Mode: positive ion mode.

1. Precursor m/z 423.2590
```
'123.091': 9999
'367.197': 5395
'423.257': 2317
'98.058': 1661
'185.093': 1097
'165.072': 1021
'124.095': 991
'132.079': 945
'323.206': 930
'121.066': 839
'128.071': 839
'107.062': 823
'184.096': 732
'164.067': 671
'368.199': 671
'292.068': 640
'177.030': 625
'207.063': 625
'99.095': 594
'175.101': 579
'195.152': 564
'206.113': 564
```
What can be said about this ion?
Precursor loses C4H8 to 367.197. By mass alone: 128.071 C6H10NO2+, 123.091 C7H11N2+. No formula scored well. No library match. Observed at 2.8 min.

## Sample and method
Sample origin: Alcyonacea (coral)
Acquired on: maXis 4G
Preparation in this study: Extracts analysed on a maXis 4G Q-TOF mass spectrometer.
Method: maXis 4G, LC-MS/MS
Material: coral extract
Title: SIO coral
MassIVE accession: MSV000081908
